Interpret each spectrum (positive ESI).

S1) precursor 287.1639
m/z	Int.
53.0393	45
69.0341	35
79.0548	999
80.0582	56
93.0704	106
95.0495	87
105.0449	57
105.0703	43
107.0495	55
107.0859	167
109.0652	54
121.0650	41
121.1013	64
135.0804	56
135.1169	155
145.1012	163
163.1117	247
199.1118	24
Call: Tentative composition C18H23O3+. This spectrum alone may not be enough to confirm it. Estimated probability 0.56. RT = 9.8 min.
Fragment ions: 53.0393: C4H5+; 79.0548: C6H7+; 93.0704: C7H9+; 95.0495: C6H7O+; 105.0703: C8H9+; 107.0495: C7H7O+; 107.0859: C8H11+; 109.0652: C7H9O+; 121.0650: C8H9O+; 121.1013: C9H13+; 135.0804: C9H11O+; 135.1169: C10H15+; 145.1012: C11H13+; 163.1117: C11H15O+

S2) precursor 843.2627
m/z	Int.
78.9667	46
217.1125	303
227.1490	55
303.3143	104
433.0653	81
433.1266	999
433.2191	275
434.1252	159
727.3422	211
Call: Tentative composition C46H44NaO14+. RT = 9.2 min

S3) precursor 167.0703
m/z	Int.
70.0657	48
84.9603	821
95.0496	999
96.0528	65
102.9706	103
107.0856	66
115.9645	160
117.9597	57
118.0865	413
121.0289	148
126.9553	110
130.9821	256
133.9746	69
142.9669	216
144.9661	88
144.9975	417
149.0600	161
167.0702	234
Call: [M+H]+ of C9H10O3; a weak lead is 4-ethoxybenzoic acid, CCOc1ccc(C(=O)O)cc1 or something close to it. Some main peaks are unassigned, so the spectrum may be mixed. RT = 9.3 min

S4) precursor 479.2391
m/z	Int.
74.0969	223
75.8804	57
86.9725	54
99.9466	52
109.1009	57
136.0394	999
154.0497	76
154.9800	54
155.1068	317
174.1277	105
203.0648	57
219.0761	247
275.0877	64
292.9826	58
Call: Low-mass fragments fit 174.1277 C12H16N+, 155.1068 C9H15O2+, 154.0497 C7H8NO3+, 109.1009 C8H13+, 74.0969 C4H12N+. No confident formula. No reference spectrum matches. RT = 9.0 min

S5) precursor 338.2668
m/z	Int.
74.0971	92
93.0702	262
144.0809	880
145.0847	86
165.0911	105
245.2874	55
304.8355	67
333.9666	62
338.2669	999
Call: Low-mass fragments fit 93.0702 C7H9+. No confident formula. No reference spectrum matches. RT = 8.8 min

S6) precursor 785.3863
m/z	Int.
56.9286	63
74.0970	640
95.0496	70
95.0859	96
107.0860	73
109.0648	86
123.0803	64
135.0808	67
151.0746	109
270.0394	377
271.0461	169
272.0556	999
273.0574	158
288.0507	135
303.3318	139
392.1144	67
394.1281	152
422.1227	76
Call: Low-mass fragments fit 135.0808 C9H11O+, 123.0803 C8H11O+, 109.0648 C7H9O+, 107.0860 C8H11+, 95.0859 C7H11+, 95.0496 C6H7O+, 74.0970 C4H12N+. No confident formula. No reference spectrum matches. RT = 9.0 min

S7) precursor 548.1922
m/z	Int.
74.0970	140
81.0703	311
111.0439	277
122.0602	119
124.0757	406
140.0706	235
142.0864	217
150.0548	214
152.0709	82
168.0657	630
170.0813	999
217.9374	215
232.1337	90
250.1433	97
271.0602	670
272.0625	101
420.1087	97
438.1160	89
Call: Formula candidates: C30H30NO9+ (score 0.68, explains 83%). The first would be C30H29NO9 as [M+H]+. Under C30H30NO9+: assigned ions: 420.1087 C23H18NO7+, 271.0602 C15H11O5+, 250.1433 C14H20NO3+, 232.1337 C14H18NO2+, 170.0813 C8H12NO3+, 168.0657 C8H10NO3+, 152.0709 C8H10NO2+, 150.0548 C8H8NO2+, 142.0864 C7H12NO2+, 140.0706 C7H10NO2+, 124.0757 C7H10NO+, 122.0602 C7H8NO+, 111.0439 C6H7O2+, 81.0703 C6H9+, 74.0970 C4H12N+. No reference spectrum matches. RT = 8.9 min

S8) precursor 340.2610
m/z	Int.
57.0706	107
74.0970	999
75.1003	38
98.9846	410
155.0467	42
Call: Low-mass fragments fit 74.0970 C4H12N+. Formula candidates: C21H35NNaO+ (score 0.10, explains 76%). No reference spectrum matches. RT = 9.8 min

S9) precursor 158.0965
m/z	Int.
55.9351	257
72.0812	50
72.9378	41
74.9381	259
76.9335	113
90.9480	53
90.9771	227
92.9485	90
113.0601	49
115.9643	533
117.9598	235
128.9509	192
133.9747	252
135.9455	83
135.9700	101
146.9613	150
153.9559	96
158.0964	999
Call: No confident formula. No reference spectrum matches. RT = 9.7 min

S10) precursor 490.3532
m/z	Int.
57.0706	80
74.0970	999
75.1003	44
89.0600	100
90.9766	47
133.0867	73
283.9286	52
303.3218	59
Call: Formula candidates: C29H48NO5+ (score 0.52, explains 48%). Under C29H48NO5+: fragments: 74.0970 C4H12N+, 57.0706 C4H9+. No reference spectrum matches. RT = 8.9 min

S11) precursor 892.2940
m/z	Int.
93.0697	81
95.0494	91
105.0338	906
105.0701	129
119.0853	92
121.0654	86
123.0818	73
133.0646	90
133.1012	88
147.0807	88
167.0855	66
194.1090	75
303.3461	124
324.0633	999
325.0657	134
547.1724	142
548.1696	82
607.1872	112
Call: Tentative composition C47H51KNO14+. Estimated probability 0.69. RT = 9.4 min.
Chance of each structure for C47H51NO14 [M+K]+: Paclitaxel, CC(=O)OC1C(=O)C2(C)C(O)CC3OCC3(OC(C)=O)C2C(OC(=O)c2ccccc2)C2(O)CC(OC(=O)C(O)C(NC(=O)c3ccccc3)c3ccccc3)C(C)=C1C2(C)C (0.30); other (0.70)
Fragment ions: 93.0697: C7H9+; 95.0494: C6H7O+; 105.0338: C7H5O+; 105.0701: C8H9+; 119.0853: C9H11+; 121.0654: C8H9O+; 133.0646: C9H9O+; 133.1012: C10H13+; 147.0807: C10H11O+; 167.0855: C13H11+; 324.0633: C16H15KNO4+; 547.1724: C29H32KO8+; 548.1696: C28H31KNO8+

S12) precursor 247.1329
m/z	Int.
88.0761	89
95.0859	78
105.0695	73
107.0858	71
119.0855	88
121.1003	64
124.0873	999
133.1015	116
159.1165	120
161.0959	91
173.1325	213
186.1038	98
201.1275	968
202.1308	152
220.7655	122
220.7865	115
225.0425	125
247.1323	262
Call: Composition C15H19O3+; not identified further. RT = 9.2 min

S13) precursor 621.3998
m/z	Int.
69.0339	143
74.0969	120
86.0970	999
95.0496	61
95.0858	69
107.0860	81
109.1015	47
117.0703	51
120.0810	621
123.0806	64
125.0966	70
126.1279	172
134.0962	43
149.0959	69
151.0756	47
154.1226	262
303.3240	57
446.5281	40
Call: Low-mass fragments fit 154.1226 C9H16NO+, 149.0959 C10H13O+, 126.1279 C8H16N+, 125.0966 C8H13O+, 123.0806 C8H11O+, 120.0810 C8H10N+, 117.0703 C9H9+, 107.0860 C8H11+, 95.0858 C7H11+, 95.0496 C6H7O+, 86.0970 C5H12N+, 74.0969 C4H12N+, 69.0339 C4H5O+. No confident formula. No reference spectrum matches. RT = 9.7 min

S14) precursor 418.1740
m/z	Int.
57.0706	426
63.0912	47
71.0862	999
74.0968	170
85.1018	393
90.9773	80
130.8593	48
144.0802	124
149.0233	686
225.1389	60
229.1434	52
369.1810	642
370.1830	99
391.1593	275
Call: C22H25N3NaO4+; most likely C22H25N3O4 as [M+Na]+. No structure assigned. A better scan would help confirm this. Estimated probability 0.90. RT = 8.9 min.
Fragment ions: 57.0706: C4H9+; 71.0862: C5H11+; 74.0968: C4H12N+; 85.1018: C6H13+; 144.0802: C10H10N+; 149.0233: C8H5O3+; 225.1389: C15H17N2+; 229.1434: C12H21O4+; 369.1810: C21H25N2O4+

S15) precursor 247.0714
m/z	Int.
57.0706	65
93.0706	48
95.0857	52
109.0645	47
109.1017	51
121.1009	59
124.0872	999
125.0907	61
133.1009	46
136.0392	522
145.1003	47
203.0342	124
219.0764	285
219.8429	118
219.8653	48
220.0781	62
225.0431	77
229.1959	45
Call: Tentative composition C12H11N2O4+. Another ion of the same compound would help confirm this. RT = 9.6 min

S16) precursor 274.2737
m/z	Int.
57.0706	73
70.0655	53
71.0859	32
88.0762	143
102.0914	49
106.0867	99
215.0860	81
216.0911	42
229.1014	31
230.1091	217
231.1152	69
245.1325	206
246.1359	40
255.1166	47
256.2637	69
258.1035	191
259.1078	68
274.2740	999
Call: Composition C16H36NO2+; not identified further. RT = 9.4 min

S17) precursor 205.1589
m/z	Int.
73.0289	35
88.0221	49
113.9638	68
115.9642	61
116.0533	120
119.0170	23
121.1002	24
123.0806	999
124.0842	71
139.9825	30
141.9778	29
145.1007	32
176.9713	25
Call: Tentative composition C14H21O+. This spectrum alone may not be enough to confirm it. Estimated probability 0.84. RT = 9.0 min.
Fragment ions: 123.0806: C8H11O+

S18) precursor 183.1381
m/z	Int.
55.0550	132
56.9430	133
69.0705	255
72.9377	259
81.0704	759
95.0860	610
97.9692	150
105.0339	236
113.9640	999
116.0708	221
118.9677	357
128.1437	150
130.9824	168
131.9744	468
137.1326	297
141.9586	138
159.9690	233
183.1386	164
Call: Tentative composition C11H19O2+. A better scan would help confirm this. Some main peaks are unassigned, so the spectrum may be mixed. RT = 9.5 min

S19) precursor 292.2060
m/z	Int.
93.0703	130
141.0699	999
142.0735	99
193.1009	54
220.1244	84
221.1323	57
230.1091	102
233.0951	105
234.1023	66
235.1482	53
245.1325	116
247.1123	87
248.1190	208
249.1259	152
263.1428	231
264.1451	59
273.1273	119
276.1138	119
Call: Composition C21H26N+; not identified further. RT = 9.4 min

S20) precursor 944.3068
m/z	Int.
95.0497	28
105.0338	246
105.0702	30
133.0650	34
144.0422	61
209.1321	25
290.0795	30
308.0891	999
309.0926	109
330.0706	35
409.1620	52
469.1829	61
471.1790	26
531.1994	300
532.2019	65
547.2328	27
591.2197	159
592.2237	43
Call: Tentative composition C48H50F3NNaO14+. Estimated probability 0.71. RT = 9.4 min.
Chance of each structure for C48H50F3NO14 [M+Na]+: CC(=O)OC1C(=O)C2(C)C(O)CC3OCC3(OC(C)=O)C2C(OC(=O)c2ccccc2)C2(O)CC(OC(=O)C(O)C(NC(=O)c3ccccc3)c3ccc(C(F)(F)F)cc3)C(C)=C1C2(C)C (0.28); CC(=O)OC1C(=O)C2(C)C(O)CC3OCC3(OC(C)=O)C2C(OC(=O)c2ccccc2)C2C(O)C(OC(=O)C(O)C(NC(=O)c3ccccc3)c3ccc(C(F)(F)F)cc3)C(C)=C1C2(C)C (0.03); other (0.69)
Fragment ions: 144.0422: C7H7NNaO+

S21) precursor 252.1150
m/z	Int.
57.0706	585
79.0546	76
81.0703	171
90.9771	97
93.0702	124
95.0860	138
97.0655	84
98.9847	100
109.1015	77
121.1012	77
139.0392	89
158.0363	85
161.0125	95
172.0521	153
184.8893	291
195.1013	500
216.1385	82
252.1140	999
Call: Losses from the precursor: HCl to 216.1385. Low-mass fragments fit 121.1012 C9H13+, 109.1015 C8H13+, 95.0860 C7H11+, 93.0702 C7H9+, 81.0703 C6H9+, 79.0546 C6H7+. No confident formula. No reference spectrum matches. RT = 9.4 min

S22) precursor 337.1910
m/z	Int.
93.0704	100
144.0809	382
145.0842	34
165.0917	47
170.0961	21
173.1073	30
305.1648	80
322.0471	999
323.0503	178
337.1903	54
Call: Composition C21H25N2O2+; not identified further. RT = 9.6 min

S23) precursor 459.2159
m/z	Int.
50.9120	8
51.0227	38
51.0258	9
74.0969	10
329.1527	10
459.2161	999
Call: Low-mass fragments fit 74.0969 C4H12N+, 51.0227 C4H3+. Formula candidates: C21H35N2O7S+ (score 0.37, explains 69%). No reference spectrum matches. RT = 9.3 min

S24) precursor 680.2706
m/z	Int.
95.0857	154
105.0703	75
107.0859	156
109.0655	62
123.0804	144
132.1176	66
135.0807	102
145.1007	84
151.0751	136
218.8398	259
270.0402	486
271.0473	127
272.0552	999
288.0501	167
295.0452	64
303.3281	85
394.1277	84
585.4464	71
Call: C36H42NO12+; most likely C36H41NO12 as [M+H]+. No structure assigned. Class: Naphthofurans. Estimated probability 0.77. RT = 9.0 min.
Chance of each structure for C36H41NO12 [M+H]+: CC(=O)OC(C(C)C=CC=O)C(C)C(=O)C(C)C(O)C(C)C=CC=C(C)C(=O)NC1=CC(=O)c2c(c(O)c(C)c3c2C(=O)C(C)(O)O3)C1=O (0.14); CC(=O)OC1C(C)C(=O)C(C)C(O)C(C)C=CC=C(C)C(=O)NC2=CC(=O)c3c(c(O)c(C)c4c3C(=O)C(C)(OC=CC(O)C1C)O4)C2=O (in silico) (0.06); COC1C=COC2(C)Oc3c(C)c(O)c4c(c3C2=O)C(=O)C=C(NC(=O)C(C)=CC=CC(C)C2OC(C(O)C2C)C(OC(C)=O)C1C)C4=O (0.03); other (0.77)
Fragment ions: 95.0857: C7H11+; 105.0703: C8H9+; 107.0859: C8H11+; 109.0655: C7H9O+; 123.0804: C8H11O+; 135.0807: C9H11O+; 145.1007: C11H13+; 151.0751: C9H11O2+; 270.0402: C14H8NO5+; 271.0473: C14H9NO5+•; 272.0552: C14H10NO5+; 288.0501: C14H10NO6+; 295.0452: C13H11O8+

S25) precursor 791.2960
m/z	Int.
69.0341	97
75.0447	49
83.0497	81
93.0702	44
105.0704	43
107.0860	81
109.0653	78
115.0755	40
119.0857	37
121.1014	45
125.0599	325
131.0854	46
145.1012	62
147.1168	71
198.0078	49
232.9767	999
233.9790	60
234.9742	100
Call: Tentative composition C41H53Cl2O11+. Another ion of the same compound would help confirm this. Estimated probability 0.78. RT = 9.8 min.
Fragment ions: 69.0341: C4H5O+; 75.0447: C3H7O2+; 83.0497: C5H7O+; 93.0702: C7H9+; 105.0704: C8H9+; 107.0860: C8H11+; 109.0653: C7H9O+; 121.1014: C9H13+; 125.0599: C7H9O2+; 131.0854: C10H11+; 145.1012: C11H13+; 147.1168: C11H15+; 232.9767: C9H7Cl2O3+

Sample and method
Acquired on: Q Exactive HF
Preparation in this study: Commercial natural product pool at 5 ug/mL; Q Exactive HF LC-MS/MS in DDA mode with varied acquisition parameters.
Sample: material: commercial natural products pool; method: DDA, isolation window setting 3; dose: 5 ug/mL
Project: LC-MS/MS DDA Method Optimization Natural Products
Tags: Natural compounds, Parameters, DDA
